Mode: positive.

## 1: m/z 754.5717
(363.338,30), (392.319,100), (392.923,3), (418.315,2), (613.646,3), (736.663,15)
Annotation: Tentative composition C43H81NO7P+. A better scan would help confirm this. RT = 1347 s

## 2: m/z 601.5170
(95.085,26) <C7H11+>, (109.101,19) <C8H13+>, (121.101,14) <C9H13+>, (123.117,12) <C9H15+>, (135.117,14) <C10H15+>, (263.237,17) <C18H31O+>, (265.253,9) <C18H33O+>, (527.482,10) <C36H63O2+ (loss of C3H6O2)>, (545.493,15) <C36H65O3+ (loss of C3H4O)>, (601.519,100) <C39H69O4+ precursor>
Annotation: Tentative composition C39H69O4+. RT = 1350 s

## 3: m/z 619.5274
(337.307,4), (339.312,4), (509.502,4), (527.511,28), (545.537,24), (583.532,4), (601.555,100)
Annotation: Tentative composition C39H71O5+. A better scan would help confirm this. Much of the strong signal is not assigned to this ion. RT = 1355 s

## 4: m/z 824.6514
(184.036,100) <C4H11NO5P+>, (641.587,7) <C43H77O3+>, (763.557,5), (764.624,38), (765.573,49), (794.899,2)
Annotation: Tentative composition C48H91NO7P+. A better scan would help confirm this. RT = 1360 s

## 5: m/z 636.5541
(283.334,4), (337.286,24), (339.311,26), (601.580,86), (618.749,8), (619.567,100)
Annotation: Likely inorganic or metal-containing ion. RT = 1361 s

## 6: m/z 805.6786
(125.000,4) <C2H6O4P+>, (184.073,100) <C5H15NO4P+>, (598.592,2)
Annotation: Tentative composition C45H94N2O7P+. RT = 1361 s

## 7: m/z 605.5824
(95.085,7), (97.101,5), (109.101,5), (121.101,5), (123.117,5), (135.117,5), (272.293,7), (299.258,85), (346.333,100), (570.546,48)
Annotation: Likely inorganic or metal-containing ion. A better scan would help confirm this. RT = 1363 s

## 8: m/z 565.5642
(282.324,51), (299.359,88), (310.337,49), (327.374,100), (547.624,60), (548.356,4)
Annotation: The ion is C36H73N2O2+. A better scan would help confirm this. Much of the strong signal is not assigned to this ion. RT = 1373 s

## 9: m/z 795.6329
(146.982,14) <C2H5NaO4P+>, (184.073,4), (262.252,3), (572.575,3), (590.587,2), (612.568,100), (736.561,35) <C41H80NNaO6P+ (loss of C3H9N)>, (795.636,2) <C44H89N2NaO6P+ precursor>
Annotation: Likely formula C44H89N2O6P ([M+Na]+, ion C44H89N2NaO6P+). Class: Sphingolipids. RT = 1373 s

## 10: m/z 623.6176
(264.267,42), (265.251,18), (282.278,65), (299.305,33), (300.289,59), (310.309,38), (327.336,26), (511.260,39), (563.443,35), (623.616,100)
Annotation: Likely inorganic or metal-containing ion. A better scan would help confirm this. RT = 1376 s

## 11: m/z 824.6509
(184.075,100) <C12H10NO+>, (538.583,2), (763.723,2), (764.714,19), (765.702,9)
Annotation: Likely formula C48H90NO7P ([M+H]+, ion C48H91NO7P+). A better scan would help confirm this. RT = 1379 s

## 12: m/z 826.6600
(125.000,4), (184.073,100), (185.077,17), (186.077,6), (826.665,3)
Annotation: Probably PC O-40:4, C48H90NO7P, as [M+H]+. The selected precursor is its M+2 isotope peak. RT = 1381 s

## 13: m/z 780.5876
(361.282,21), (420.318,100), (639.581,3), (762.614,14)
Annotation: Tentative composition C45H83NO7P+. RT = 1387 s

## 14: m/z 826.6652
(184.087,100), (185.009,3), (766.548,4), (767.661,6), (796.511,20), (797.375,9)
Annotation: Tentative composition C48H93NO7P+. A better scan would help confirm this. RT = 1390 s

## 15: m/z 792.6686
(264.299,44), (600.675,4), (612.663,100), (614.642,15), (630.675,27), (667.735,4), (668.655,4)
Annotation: The ion is C48H90NO7+. A better scan would help confirm this. RT = 1411 s

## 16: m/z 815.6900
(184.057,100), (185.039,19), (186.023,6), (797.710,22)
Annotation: Tentative composition C47H94N2O6P+. The selected precursor is its M+2 isotope peak. RT = 1412 s

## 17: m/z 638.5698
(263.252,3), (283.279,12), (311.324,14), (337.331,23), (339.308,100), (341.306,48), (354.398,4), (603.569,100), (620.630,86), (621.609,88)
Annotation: Tentative composition C39H76NO5+. Much of the strong signal is not assigned to this ion. RT = 1413 s

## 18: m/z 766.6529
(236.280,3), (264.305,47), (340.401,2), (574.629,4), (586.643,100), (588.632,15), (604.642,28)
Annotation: The ion is C46H88NO7+. A better scan would help confirm this. RT = 1414 s

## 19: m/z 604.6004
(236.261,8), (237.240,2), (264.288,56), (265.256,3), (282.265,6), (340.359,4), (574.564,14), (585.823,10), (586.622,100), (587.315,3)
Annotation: The ion is C40H78NO2+. A better scan would help confirm this. Much of the strong signal is not assigned to this ion. RT = 1415 s

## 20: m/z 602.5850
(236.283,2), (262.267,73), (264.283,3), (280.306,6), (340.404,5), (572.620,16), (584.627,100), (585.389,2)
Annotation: The ion is C40H76NO2+. A better scan would help confirm this. Much of the strong signal is not assigned to this ion. RT = 1424 s

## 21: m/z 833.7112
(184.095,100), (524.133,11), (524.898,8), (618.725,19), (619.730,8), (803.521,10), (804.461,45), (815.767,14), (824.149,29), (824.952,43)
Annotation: Tentative composition C47H98N2O7P+. A better scan would help confirm this. RT = 1424 s

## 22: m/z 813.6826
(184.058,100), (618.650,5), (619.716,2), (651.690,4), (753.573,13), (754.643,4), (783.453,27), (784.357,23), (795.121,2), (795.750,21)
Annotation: Tentative composition C47H94N2O6P+. A better scan would help confirm this. Much of the strong signal is not assigned to this ion. RT = 1427 s

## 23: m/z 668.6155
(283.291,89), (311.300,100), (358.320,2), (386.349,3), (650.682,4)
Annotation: The ion is C41H82NO5+. A better scan would help confirm this. Much of the strong signal is not assigned to this ion. RT = 1431 s

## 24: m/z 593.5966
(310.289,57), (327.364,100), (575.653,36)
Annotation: Tentative composition C38H77N2O2+. A better scan would help confirm this. RT = 1437 s

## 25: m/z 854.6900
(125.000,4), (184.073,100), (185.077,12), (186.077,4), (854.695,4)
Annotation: Probably PC O-42:4, C50H94NO7P, as [M+H]+. The selected precursor is its M+2 isotope peak. RT = 1440 s

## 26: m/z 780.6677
(264.332,48), (354.418,2), (588.643,4) <C41H82N+>, (600.643,100) <C42H82N+>, (601.407,2), (602.602,14), (618.643,28), (655.662,3), (737.607,7)
Annotation: Likely formula C47H91NO8 ([M+H-H2O]+, ion C47H90NO7+). A better scan would help confirm this. RT = 1442 s

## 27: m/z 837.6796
(146.982,11) <C2H5NaO4P+>, (614.622,2), (632.634,2), (654.615,100), (655.619,10), (778.607,46) <C44H86NNaO6P+ (loss of C3H9N)>, (779.612,5), (837.680,5) <C47H95N2NaO6P+ precursor>
Annotation: Probably SM 42:1;O2, C47H95N2O6P, as [M+Na]+. RT = 1448 s

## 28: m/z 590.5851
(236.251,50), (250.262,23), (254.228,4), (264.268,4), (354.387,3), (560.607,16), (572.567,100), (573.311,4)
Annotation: Tentative composition C39H76NO2+. RT = 1449 s

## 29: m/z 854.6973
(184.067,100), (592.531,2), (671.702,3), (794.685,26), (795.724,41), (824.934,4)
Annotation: Tentative composition C50H97NO7P+. A better scan would help confirm this. RT = 1450 s

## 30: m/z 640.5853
(255.232,12) <C16H31O2+>, (283.263,100) <C18H35O2+>, (284.266,11), (285.270,4), (311.294,21) <C20H39O2+>, (312.297,12), (313.300,4), (622.613,4), (640.579,15) <C39H78NO5+ precursor>
Annotation: Tentative composition C39H78NO5+. RT = 1461 s

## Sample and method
Organism: Homo sapiens
MS platform: LTQ Velos ETD
Preparation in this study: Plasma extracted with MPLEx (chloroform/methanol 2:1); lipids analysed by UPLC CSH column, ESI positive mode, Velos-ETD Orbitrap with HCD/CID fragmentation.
Method: LC-MS/MS lipidomics, positive mode
Material: blood plasma
Study: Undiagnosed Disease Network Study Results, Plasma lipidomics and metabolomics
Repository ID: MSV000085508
